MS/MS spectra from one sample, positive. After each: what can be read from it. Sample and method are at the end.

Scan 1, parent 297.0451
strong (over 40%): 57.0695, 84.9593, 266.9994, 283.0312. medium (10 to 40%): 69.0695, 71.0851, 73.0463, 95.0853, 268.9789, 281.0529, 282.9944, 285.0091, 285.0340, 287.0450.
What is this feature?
By mass alone: 95.0853 C7H11+, 71.0851 C5H11+, 69.0695 C5H9+, 57.0695 C4H9+. RT 11.5 min.

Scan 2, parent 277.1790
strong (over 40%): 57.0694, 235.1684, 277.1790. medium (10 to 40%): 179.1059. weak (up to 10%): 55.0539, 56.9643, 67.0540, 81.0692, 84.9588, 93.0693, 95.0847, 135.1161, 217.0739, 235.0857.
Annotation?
Likely formula C17H24O3 ([M+H]+, ion C17H25O3+). Confidence 0.78. RT 11.7 min.
Peak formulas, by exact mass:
  55.0539 C4H7+
  57.0694 C4H9+
  67.0540 C5H7+
  81.0692 C6H9+
  93.0693 C7H9+
  95.0847 C7H11+
  135.1161 C10H15+
  179.1059 C11H15O2+ (loss of C6H10O)
  235.1684 C15H23O2+ (loss of C2H2O)
  277.1790 C17H25O3+ (precursor)
Possible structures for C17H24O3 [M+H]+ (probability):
  (2,6-ditert-butyl-4-formylphenyl) acetate, CC(=O)Oc1c(C(C)(C)C)cc(C=O)cc1C(C)(C)C, p=0.28
  (2,4-ditert-butyl-6-formylphenyl) acetate, CC(=O)Oc1c(C=O)cc(C(C)(C)C)cc1C(C)(C)C, p=0.05
  (3,6-ditert-butyl-2-formylphenyl) acetate, CC(=O)Oc1c(C(C)(C)C)ccc(C(C)(C)C)c1C=O, p=0.03
  CC(=O)OC=C1C=C(C(C)(C)C)C(=O)C(C(C)(C)C)=C1, p=0.03
  other, p=0.61

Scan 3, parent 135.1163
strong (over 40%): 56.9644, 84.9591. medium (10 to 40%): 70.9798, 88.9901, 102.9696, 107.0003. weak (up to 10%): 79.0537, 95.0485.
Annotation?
Ion formula probably C10H15+. This ion alone may not settle the call. Some main peaks are unassigned, so the spectrum may be mixed. RT 11.7 min.

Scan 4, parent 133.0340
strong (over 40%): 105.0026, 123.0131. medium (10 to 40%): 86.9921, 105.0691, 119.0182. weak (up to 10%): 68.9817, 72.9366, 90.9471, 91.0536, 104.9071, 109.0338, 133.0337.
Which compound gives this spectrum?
Probably not a sample metabolite as such: magnesium adduct ion, MgC3H9O4+. Confidence 0.97. RT 11.6 min.

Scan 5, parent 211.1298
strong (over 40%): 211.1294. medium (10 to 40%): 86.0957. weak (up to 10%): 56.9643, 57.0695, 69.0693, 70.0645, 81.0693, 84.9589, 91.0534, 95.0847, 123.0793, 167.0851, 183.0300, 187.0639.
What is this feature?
By mass alone: 123.0793 C8H11O+, 86.0957 C5H12N+, 69.0693 C5H9+, 57.0695 C4H9+. RT 11.6 min.

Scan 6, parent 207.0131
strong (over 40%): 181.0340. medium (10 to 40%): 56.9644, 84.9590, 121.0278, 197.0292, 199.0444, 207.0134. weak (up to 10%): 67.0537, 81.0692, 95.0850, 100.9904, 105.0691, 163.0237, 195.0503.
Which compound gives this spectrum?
No confident match or formula. RT 11.6 min.

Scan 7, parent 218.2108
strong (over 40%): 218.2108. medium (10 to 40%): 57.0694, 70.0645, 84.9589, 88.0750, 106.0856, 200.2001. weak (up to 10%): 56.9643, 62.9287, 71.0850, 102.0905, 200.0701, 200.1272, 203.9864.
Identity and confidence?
Tentatively 2-[2-hydroxyethyl(octyl)amino]ethanol, CCCCCCCCN(CCO)CCO (C12H27NO2, [M+H]+). Class: Organonitrogen compounds. Confidence 0.57. RT 11.6 min.
Peak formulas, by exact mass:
  57.0694 C4H9+
  70.0645 C4H8N+
  71.0850 C5H11+
  88.0750 C4H10NO+
  102.0905 C5H12NO+
  106.0856 C4H12NO2+
  200.2001 C12H26NO+ (loss of H2O)
  218.2108 C12H28NO2+ (precursor)
Possible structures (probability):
  2-[2-hydroxyethyl(octyl)amino]ethanol, CCCCCCCCN(CCO)CCO as [M+H]+, p=0.57
  Dodecanoic acid, CCCCCCCCCCCC(=O)O as [M+NH4]+, p=0.07
  other, p=0.36

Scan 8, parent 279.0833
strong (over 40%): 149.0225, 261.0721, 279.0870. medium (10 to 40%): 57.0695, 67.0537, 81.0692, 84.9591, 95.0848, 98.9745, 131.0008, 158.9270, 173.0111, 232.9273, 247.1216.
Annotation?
Losses from the precursor: H2O to 261.0721. By mass alone: 95.0848 C7H11+, 81.0692 C6H9+, 67.0537 C5H7+, 57.0695 C4H9+. RT 11.7 min.

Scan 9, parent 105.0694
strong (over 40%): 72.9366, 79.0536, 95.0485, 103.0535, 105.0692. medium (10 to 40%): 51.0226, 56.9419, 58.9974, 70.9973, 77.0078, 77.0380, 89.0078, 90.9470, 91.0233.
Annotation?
Ion formula probably C8H9+. RT 11.7 min.

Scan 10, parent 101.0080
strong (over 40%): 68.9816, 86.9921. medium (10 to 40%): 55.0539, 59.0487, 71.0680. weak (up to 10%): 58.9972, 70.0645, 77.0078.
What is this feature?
Probably not a sample metabolite as such: magnesium adduct ion, MgC2H5O3+. Confidence 0.97. RT 11.6 min.

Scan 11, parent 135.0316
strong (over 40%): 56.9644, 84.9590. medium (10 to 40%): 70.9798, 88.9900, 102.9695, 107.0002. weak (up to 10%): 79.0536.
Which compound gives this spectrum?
Losses from the precursor: C2H4 to 107.0002, C2H6O to 88.9900. RT 11.6 min.

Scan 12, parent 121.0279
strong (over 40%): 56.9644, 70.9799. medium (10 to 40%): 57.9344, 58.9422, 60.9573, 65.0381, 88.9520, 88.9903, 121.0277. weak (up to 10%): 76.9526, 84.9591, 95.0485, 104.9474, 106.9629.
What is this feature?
Ion formula C7H5O2+; adduct and structure open. May be an in-source fragment. Some main peaks are unassigned, so the spectrum may be mixed. RT 11.6 min.

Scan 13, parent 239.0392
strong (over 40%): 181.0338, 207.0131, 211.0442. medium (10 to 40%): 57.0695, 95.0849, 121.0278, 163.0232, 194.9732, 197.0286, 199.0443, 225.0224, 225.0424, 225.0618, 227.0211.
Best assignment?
Losses from the precursor: CO to 211.0442, CH4O to 207.0131, C2H2O to 197.0286. RT 11.6 min.

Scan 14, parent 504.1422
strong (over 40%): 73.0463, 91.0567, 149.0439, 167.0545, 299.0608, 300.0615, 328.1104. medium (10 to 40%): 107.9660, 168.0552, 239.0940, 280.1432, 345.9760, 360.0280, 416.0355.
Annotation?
Losses from the precursor: C6H8O6 to 328.1104. RT 11.5 min.

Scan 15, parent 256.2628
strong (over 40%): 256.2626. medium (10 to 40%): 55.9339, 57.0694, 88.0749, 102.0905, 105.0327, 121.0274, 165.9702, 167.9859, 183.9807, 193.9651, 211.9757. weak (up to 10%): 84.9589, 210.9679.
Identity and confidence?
Ion formula C16H34NO+; adduct and structure open. Some main peaks are unassigned, so the spectrum may be mixed. RT 11.6 min.

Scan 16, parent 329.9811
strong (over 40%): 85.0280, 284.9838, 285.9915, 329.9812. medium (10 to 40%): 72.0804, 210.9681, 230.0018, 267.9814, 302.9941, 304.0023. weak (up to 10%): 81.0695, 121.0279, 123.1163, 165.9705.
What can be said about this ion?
Losses from the precursor: CO2 to 285.9915. By mass alone: 123.1163 C9H15+, 85.0280 C4H5O2+, 81.0695 C6H9+, 72.0804 C4H10N+. RT 11.6 min.

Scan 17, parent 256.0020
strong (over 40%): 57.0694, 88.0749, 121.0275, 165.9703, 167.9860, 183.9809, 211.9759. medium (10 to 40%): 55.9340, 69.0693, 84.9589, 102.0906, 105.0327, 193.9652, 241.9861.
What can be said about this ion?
Probably not a sample metabolite as such: iron adduct ion, FeC9H12O5+. Confidence 0.81. RT 11.6 min.

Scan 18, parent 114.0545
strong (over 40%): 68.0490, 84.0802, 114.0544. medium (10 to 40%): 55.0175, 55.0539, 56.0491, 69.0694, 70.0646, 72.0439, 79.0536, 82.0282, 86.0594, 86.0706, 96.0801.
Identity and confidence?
Likely formula C5H7NO2 ([M+H]+, ion C5H8NO2+). Confidence 0.87. RT 11.6 min.
Peak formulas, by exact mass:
  55.0175 C3H3O+ (loss of C2H5NO)
  55.0539 C4H7+ (loss of CHNO2)
  56.0491 C3H6N+ (loss of C2H2O2)
  68.0490 C4H6N+ (loss of CH2O2)
  70.0646 C4H8N+ (loss of CO2)
  72.0439 C3H6NO+ (loss of C2H2O)
  82.0282 C4H4NO+ (loss of CH4O)
  86.0594 C4H8NO+ (loss of CO)
  114.0544 C5H8NO2+ (precursor)

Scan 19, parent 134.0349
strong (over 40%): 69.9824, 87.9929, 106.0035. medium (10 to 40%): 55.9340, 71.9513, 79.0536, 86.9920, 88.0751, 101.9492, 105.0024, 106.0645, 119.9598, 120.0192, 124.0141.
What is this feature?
Losses from the precursor: C2H4 to 106.0035, C2H6O to 87.9929. By mass alone: 79.0536 C6H7+. RT 11.7 min.

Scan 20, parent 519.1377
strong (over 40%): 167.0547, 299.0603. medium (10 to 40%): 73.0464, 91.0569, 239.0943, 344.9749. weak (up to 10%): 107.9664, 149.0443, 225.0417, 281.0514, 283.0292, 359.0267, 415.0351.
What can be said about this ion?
Reads as siloxane background ion. Confidence 0.95. RT 11.6 min.

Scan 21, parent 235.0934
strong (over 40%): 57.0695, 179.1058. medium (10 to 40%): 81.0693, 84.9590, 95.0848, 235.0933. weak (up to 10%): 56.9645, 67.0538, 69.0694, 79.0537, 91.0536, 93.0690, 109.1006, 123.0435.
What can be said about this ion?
Likely formula C11H16O4 ([M+Na]+, ion C11H16NaO4+). Confidence 0.85. RT 11.6 min.
Peak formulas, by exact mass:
  57.0695 C4H9+
  67.0538 C5H7+
  69.0694 C5H9+
  79.0537 C6H7+
  81.0693 C6H9+
  91.0536 C7H7+
  93.0690 C7H9+
  95.0848 C7H11+
  109.1006 C8H13+
  123.0435 C7H7O2+
  235.0933 C11H16NaO4+ (precursor)

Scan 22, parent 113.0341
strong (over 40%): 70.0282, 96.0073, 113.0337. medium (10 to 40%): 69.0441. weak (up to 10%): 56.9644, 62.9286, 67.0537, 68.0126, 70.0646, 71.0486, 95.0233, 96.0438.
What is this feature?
Tentatively Uracil, O=c1cc[nH]c(=O)[nH]1 (C4H4N2O2, [M+H]+). Confidence 0.61. RT 11.6 min.
Peak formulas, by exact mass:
  68.0126 C3H2NO+ (loss of CH3NO)
  69.0441 C3H5N2+ (loss of CO2)
  70.0282 C3H4NO+ (loss of HNCO)
  95.0233 C4H3N2O+ (loss of H2O)
  96.0073 C4H2NO2+ (loss of NH3)
  113.0337 C4H5N2O2+ (precursor)
Possible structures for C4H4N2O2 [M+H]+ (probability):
  Uracil, O=c1cc[nH]c(=O)[nH]1, p=0.61
  other, p=0.39

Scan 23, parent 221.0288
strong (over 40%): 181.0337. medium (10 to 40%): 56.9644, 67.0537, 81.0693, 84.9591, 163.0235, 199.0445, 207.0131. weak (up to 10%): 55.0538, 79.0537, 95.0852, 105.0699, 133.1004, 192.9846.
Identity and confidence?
Not annotated. RT 11.6 min.

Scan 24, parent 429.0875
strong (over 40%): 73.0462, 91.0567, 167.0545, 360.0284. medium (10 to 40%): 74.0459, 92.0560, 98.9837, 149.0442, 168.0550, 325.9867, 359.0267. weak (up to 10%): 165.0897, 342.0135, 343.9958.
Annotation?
Reads as siloxane background ion. A better scan would help confirm this. Confidence 0.93. RT 11.5 min.

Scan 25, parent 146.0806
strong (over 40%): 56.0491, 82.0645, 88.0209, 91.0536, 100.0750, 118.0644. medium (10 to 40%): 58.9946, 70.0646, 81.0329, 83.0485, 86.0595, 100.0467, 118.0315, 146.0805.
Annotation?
Ion formula probably C6H12NO3+. Confidence 0.51. RT 11.6 min.
Peak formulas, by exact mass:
  56.0491 C3H6N+ (loss of C3H6O3)
  70.0646 C4H8N+ (loss of C2H4O3)
  81.0329 C5H5O+ (loss of CH7NO2)
  82.0645 C5H8N+ (loss of CH2O2 + H2O)
  83.0485 C5H7O+ (loss of CH5NO2)
  86.0595 C4H8NO+ (loss of C2H4O2)
  100.0750 C5H10NO+ (loss of CH2O2)
  146.0805 C6H12NO3+ (precursor)

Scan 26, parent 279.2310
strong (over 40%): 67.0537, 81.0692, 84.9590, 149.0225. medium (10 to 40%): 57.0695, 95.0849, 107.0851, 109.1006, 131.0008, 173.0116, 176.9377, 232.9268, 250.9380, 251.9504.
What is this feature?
Ion formula probably C18H31O2+. Some main peaks are unassigned, so the spectrum may be mixed. RT 11.5 min.

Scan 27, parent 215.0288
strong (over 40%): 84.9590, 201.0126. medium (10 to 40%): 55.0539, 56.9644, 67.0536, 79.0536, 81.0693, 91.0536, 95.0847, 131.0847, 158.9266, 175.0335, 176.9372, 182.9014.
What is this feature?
By mass alone: 91.0536 C7H7+. RT 11.6 min.

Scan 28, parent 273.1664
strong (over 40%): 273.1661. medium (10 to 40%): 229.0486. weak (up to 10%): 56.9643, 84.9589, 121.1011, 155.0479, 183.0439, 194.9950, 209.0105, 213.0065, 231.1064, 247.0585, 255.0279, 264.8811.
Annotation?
Ion formula C12H26NaO5+; adduct and structure open. This ion alone may not settle the call. RT 11.6 min.

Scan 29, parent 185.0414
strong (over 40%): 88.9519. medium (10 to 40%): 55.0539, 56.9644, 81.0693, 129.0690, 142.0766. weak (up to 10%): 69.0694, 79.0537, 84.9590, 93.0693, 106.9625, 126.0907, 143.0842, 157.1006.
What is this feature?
Ion formula probably C6H10NaO5+. The call may need more than this one scan. Some main peaks are unassigned, so the spectrum may be mixed. RT 11.6 min.

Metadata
Sample origin: Homo sapiens
Mass spectrometer: Orbitrap Fusion Lumos
Extract: cold ethanol protein precipitation
Material: plasma (NIST SRM 1950)
Method: C18 HSS T3, positive mode
Data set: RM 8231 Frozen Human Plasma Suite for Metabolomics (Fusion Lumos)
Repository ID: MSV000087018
